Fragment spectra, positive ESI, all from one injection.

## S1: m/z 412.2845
95.0856 6 C7H11+
109.1013 6 C8H13+
143.0856 9 C11H11+
170.1176 17 C9H16NO2+
182.1177 68 C10H16NO2+
196.0969 10 C10H14NO3+
196.1332 7 C11H18NO2+
213.1638 14 C16H21+
214.1074 100
215.1108 6
217.1951 8 C16H25+
224.1645 7 C13H22NO2+
225.1639 11 C17H21+
231.1743 9 C16H23O+
269.1902 6 C19H25O+
384.2900 10 C25H38NO2+ (loss of CO)
394.2740 26 C26H36NO2+ (loss of H2O)
412.2846 64 C26H38NO3+ (precursor)
Result: Ion formula C26H38NO3+; adduct and structure open. Class: Prenol lipids. Retention 5.9 min.

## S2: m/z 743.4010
107.0491 5 C7H7O+
135.0804 25 C9H11O+
136.0758 5 C8H10NO+
164.1070 98 C10H14NO+
165.1104 5
178.0862 4 C10H12NO2+
192.1019 100 C11H14NO2+
193.1054 6
220.0969 35 C12H14NO3+
235.1441 7 C13H19N2O2+
263.1391 6 C14H19N2O3+
355.1651 4 C20H23N2O4+
395.2326 17 C24H31N2O3+
423.2277 24 C25H31N2O4+
424.2310 4
512.2754 11 C28H38N3O6+
Result: Best ion formula, uncertain: C42H55N4O8+. Retention 5.9 min.

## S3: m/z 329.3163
74.0601 26 C3H8NO+
81.0699 5 C6H9+
109.1012 9 C8H13+
211.1482 7
268.2635 100 C17H34NO+ (loss of C2H7NO)
269.2669 11
293.1918 5
311.2027 11
329.3168 18 C19H41N2O2+ (precursor)
Result: Tentatively N,N-dimethyl-3-(tetradecanoylamino)propan-1-amine oxide, CCCCCCCCCCCCCC(=O)NCCC[N+](C)(C)[O-] or a related isomer (C19H40N2O2, [M+H]+). Class: Fatty Acyls. Retention 5.9 min.
Chance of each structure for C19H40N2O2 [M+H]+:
- N,N-dimethyl-3-(tetradecanoylamino)propan-1-amine oxide, CCCCCCCCCCCCCC(=O)NCCC[N+](C)(C)[O-] (0.65)
- none of these (0.35)

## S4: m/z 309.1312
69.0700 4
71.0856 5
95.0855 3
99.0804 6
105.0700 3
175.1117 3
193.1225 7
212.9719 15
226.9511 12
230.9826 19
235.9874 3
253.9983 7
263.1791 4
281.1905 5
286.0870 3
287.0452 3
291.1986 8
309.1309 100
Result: Best ion formula, uncertain: C14H22NaO6+. A better scan would help confirm this. Retention 5.9 min.

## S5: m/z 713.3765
105.0699 7 C8H9+
107.0491 6 C7H7O+
134.0965 91 C9H12N+
136.0757 6 C8H10NO+
162.0913 100 C10H12NO+
163.0949 4
190.0863 49 C11H12NO2+
205.1335 9 C12H17N2O+
233.1285 7 C13H17N2O2+
325.1548 5 C19H21N2O3+
365.2219 12 C23H29N2O2+
393.2171 28 C24H29N2O3+
394.2139 8
480.2827 4
482.2652 11 C27H36N3O5+
527.2467 5
695.3613 14
713.3738 42 C37H53N4O10+ (precursor)
Result: Best ion formula, uncertain: C37H53N4O10+. Class: Peptidomimetics. Retention 5.9 min.

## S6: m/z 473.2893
59.0607 59
81.0700 48 C6H9+
95.0856 60 C7H11+
107.0856 55 C8H11+
109.1013 70 C8H13+
121.1012 47 C9H13+
125.0962 100 C8H13O+
127.1118 62 C8H15O+
187.0757 55 C12H11O2+
227.1430 52 C16H19O+
257.1540 52 C17H21O2+
371.2574 55 C24H35O3+
383.2584 79 C25H35O3+ (loss of C3H6O3)
395.2575 47 C26H35O3+ (loss of C2H6O3)
409.2735 70 C27H37O3+ (loss of CH2O2 + H2O)
437.2684 59 C28H37O4+ (loss of 2 H2O)
455.2790 72 C28H39O5+ (loss of H2O)
473.2877 74 C28H41O6+ (precursor)
Result: Ion formula C28H41O6+; adduct and structure open. A better scan would help confirm this. Retention 5.9 min.

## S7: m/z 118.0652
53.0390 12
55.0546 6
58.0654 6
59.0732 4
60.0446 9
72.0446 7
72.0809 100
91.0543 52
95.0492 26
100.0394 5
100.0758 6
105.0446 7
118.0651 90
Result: Best ion formula, uncertain: C8H8N+. Retention 5.9 min.

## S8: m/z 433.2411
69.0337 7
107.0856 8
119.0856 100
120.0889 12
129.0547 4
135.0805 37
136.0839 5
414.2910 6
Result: Ion formula C24H34NO6+; adduct and structure open. The selected precursor is its M+1 isotope peak. Retention 6.0 min.

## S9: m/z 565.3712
86.0965 2
149.0597 5 C9H9O2+
180.1384 10
208.1333 11
321.2171 4
529.3504 22
530.3549 4
547.3613 44 C30H52NaO7+ (loss of H2O)
548.3650 8
565.3708 100 C30H54NaO8+ (precursor)
Result: Ion C30H54NaO8+, likely [M+Na]+ of C30H54O8; structure open. Retention 6.0 min.

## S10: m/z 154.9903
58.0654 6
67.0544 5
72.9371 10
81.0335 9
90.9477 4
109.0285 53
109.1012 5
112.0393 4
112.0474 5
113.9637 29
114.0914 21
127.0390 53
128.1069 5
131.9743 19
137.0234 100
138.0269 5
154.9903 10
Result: Reads as iron adduct ion (FeC4H7N2O+). A better scan would help confirm this. Retention 6.0 min.

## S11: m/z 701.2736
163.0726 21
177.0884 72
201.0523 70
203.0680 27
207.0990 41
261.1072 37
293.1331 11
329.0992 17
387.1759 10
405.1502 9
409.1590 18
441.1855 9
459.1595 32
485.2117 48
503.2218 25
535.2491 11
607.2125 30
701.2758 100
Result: Formula candidates: C42H36F3N4O3+ 0.49. Retention 6.0 min.

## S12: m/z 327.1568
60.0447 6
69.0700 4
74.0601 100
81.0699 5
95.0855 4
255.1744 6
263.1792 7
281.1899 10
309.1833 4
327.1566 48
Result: Ion C18H24NaO4+, likely [M+Na]+ of C18H24O4; structure open. Some main peaks are unassigned, so the spectrum may be mixed. Retention 6.0 min.

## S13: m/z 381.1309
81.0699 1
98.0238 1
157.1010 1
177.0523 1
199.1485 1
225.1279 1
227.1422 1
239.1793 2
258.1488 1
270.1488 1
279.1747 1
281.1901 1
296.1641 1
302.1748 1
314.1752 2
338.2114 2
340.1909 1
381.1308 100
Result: Best ion formula, uncertain: C20H22NaO6+. Retention 6.0 min.

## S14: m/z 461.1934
69.0336 1 C4H5O+
81.0699 1 C6H9+
95.0857 1 C7H11+
107.0856 1 C8H11+
119.0856 16 C9H11+
120.0888 2
135.0805 4 C9H11O+
193.0862 1 C11H13O3+
214.1075 1
299.0882 1
325.0682 5 C16H14NaO6+
415.2102 1
417.2043 1 C25H30NaO4+ (loss of CO2)
419.2428 1
442.0922 1
443.0952 4
443.2763 1
461.1934 100 C26H30NaO6+ (precursor)
Result: Ion C26H30NaO6+, likely [M+Na]+ of C26H30O6; structure open. A better scan would help confirm this. Retention 6.0 min.

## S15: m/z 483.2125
119.0731 7 C8H9N+•
131.0731 5
132.0571 12 C9H8O+•
165.0659 50 C8H9N2O2+
166.0696 2
177.0659 11 C9H9N2O2+
195.0766 45 C9H11N2O3+
196.0803 2
289.1439 2 C17H21O4+
483.2127 100 C26H31N2O7+ (precursor)
Result: Best ion formula, uncertain: C26H31N2O7+. Retention 6.0 min.

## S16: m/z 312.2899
56.0498 8 C3H6N+
57.0702 8 C4H9+
67.0544 9 C5H7+
69.0700 18 C5H9+
79.0543 7 C6H7+
81.0700 15 C6H9+
83.0856 13 C6H11+
86.0601 71 C4H8NO+
93.0699 7 C7H9+
95.0856 20 C7H11+
97.1013 10 C7H13+
105.0700 8 C8H9+
109.1013 12 C8H13+
133.1013 9 C10H13+
264.2688 11 C18H34N+ (loss of CH4O2)
276.2685 9 C19H34N+ (loss of 2 H2O)
294.2792 100 C19H36NO+ (loss of H2O)
295.2825 12
Result: Tentatively the lipid SPB 19:2;O2 (C19H37NO2, [M+H]+). Retention 6.0 min.

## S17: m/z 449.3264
67.0544 13 C5H7+
85.0648 61 C5H9O+
113.0598 55 C6H9O2+
121.1012 10 C9H13+
143.1067 16 C8H15O2+
251.1796 10
253.1952 99
254.1987 14
269.1904 11
271.2059 36 C19H27O+
283.2422 29 C21H31+
377.2837 14 C27H37O+ (loss of H8O4)
393.0694 22
395.2944 32 C27H39O2+ (loss of 3 H2O)
413.3049 35 C27H41O3+ (loss of 2 H2O)
431.3155 68 C27H43O4+ (loss of H2O)
432.3188 13
449.3263 100 C27H45O5+ (precursor)
Result: Best ion formula, uncertain: C27H45O5+. Retention 6.1 min.

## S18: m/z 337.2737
55.0546 13 C4H7+
67.0544 32 C5H7+
69.0700 25 C5H9+
81.0700 44 C6H9+
83.0856 20 C6H11+
93.0700 13 C7H9+
95.0856 45 C7H11+
97.1013 16 C7H13+
107.0856 12 C8H11+
109.1013 25 C8H13+
121.1012 13 C9H13+
123.1169 14 C9H15+
212.9720 21
226.9514 29
240.9669 100
258.9777 15
281.9937 21
337.2735 100 C21H37O3+ (precursor)
Result: Ion formula C21H37O3+; adduct and structure open. Retention 6.1 min.

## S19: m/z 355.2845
67.0544 58 C5H7+
69.0700 54 C5H9+
81.0700 100 C6H9+
83.0856 45 C6H11+
93.0699 29 C7H9+
95.0856 97 C7H11+
97.1013 40 C7H13+
107.0856 31 C8H11+
109.1013 64 C8H13+
121.1013 40 C9H13+
123.1169 41 C9H15+
135.1169 28 C10H15+
161.1326 28 C12H17+
163.1483 27 C12H19+
245.2266 62 C18H29+
263.2372 87 C18H31O+ (loss of C3H8O3)
337.2740 58 C21H37O3+ (loss of H2O)
355.2817 39 C21H39O4+ (precursor)
Result: Ion C21H39O4+, likely [M+H]+ of C21H38O4; structure open. Retention 6.1 min.

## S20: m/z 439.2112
67.0543 4 C5H7+
69.0700 29 C5H9+
81.0700 7 C6H9+
93.0700 5 C7H9+
95.0856 5 C7H11+
107.0492 11 C7H7O+
107.0856 4 C8H11+
109.1013 4 C8H13+
121.0649 5 C8H9O+
121.1012 6 C9H13+
138.0551 13
163.1118 11 C11H15O+
173.0598 7 C11H9O2+
174.0676 10 C11H10O2+•
203.1067 3 C13H15O2+
351.1945 3 C23H27O3+ (loss of C3H4O3)
367.2271 9 C24H31O3+ (loss of C2O3)
439.2108 100 C26H31O6+ (precursor)
Result: Ion C26H31O6+, likely [M+H]+ of C26H30O6; structure open. Retention 6.1 min.
Chance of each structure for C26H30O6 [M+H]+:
- CCC(C)C=CC=CC=CC(=O)C=C(O)C1=C2CC3=C(COC(C)C3)C(=O)C2(C)OC1=O (in silico) (0.10)
- none of these (0.90)

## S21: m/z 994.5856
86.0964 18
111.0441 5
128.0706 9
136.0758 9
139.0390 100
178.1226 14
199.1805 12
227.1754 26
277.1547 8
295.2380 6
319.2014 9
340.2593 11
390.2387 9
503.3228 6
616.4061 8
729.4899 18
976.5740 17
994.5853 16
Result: Neutral losses: H2O to 976.5740. By mass alone: 139.0390 C7H7O3+, 136.0758 C8H10NO+, 128.0706 C6H10NO2+, 111.0441 C6H7O2+, 86.0964 C5H12N+. Commonly read as 86.0964 (leucine or isoleucine immonium), though other structures fit. Retention 6.1 min.

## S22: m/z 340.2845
62.0603 100 C2H8NO+
67.0544 5 C5H7+
71.0856 15 C5H11+
81.0700 10 C6H9+
95.0856 9 C7H11+
99.0805 13 C6H11O+
109.1013 4 C8H13+
147.1169 7 C11H15+
224.2009 7 C14H26NO+
242.2117 10 C14H28NO2+ (loss of C6H10O)
279.2320 5 C18H31O2+ (loss of C2H7NO)
322.2741 87 C20H36NO2+ (loss of H2O)
323.2770 8
340.2848 33 C20H38NO3+ (precursor)
Result: Ion C20H38NO3+, likely [M+H]+ of C20H37NO3; structure open. Class: Organonitrogen compounds. Retention 6.1 min.

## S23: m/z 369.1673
139.0390 6 C7H7O3+
165.0547 31 C9H9O3+
231.1017 5 C14H15O3+
232.1091 5
287.1642 100 C18H23O3+ (loss of C2H3NaO2)
288.1676 13
369.1661 47 C20H26NaO5+ (precursor)
Result: Ion C20H26NaO5+, likely [M+Na]+ of C20H26O5; structure open. Retention 6.1 min.
Chance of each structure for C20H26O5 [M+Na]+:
- COc1cc(C2C(C)C=CC3CCCCC32)oc(=O)c1COC(C)=O (in silico) (0.09)
- CC=CC=CCCCCC=Cc1cc(OC)c(COC(C)=O)c(=O)o1 (in silico) (0.03)
- none of these (0.88)

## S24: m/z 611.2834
138.0526 2 C5H9NNaO2+
237.1210 3 C10H18N2NaO3+
295.1052 4 C15H16N2NaO3+
318.1098 1 C18H17NNaO3+
334.1735 6 C15H25N3NaO4+
348.1683 2 C19H23N3NaO2+
394.1736 7 C20H25N3NaO4+
395.1775 1
415.1628 4
468.2256 4 C27H31N3NaO3+
469.2296 1
486.2354 1 C27H33N3NaO4+
491.2265 13 C25H32N4NaO5+
492.2295 2
514.2310 4 C28H33N3NaO5+ (loss of C5H7NO)
583.2890 6 C32H40N4NaO5+ (loss of CO)
584.2914 1
611.2827 100 C33H40N4NaO6+ (precursor)
Result: Best ion formula, uncertain: C33H40N4NaO6+. Retention 6.2 min.
Chance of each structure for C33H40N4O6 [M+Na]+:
- CC(C)C1NC(=O)C2CCCN2C(=O)C(Cc2ccccc2)NC(=O)C(Cc2ccccc2)OC(=O)C2CCCN2C1=O (in silico) (0.13)
- none of these (0.87)

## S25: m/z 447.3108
67.0544 5 C5H7+
85.0648 20 C5H9O+
107.0855 7 C8H11+
113.0597 18 C6H9O2+
121.1012 8 C9H13+
145.1012 6 C11H13+
251.1793 6
269.1900 18 C19H25O+
287.2006 100 C19H27O2+
288.2040 13
336.0040 19
345.0161 8
371.2580 13 C24H35O3+ (loss of C3H8O2)
392.0665 80
411.2894 12 C27H39O3+ (loss of 2 H2O)
429.2996 45 C27H41O4+ (loss of H2O)
430.3034 8
447.3115 24 C27H43O5+ (precursor)
Result: Ion C27H43O5+, likely [M+H]+ of C27H42O5; structure open. Retention 6.2 min.

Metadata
Organism: Alternaria
Instrument: Q Exactive
Extract: ethyl acetate
Material: fungal culture extract
Time: 3 weeks
Method: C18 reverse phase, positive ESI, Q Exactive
Title: Chemical and Genetic Fungal Diversity
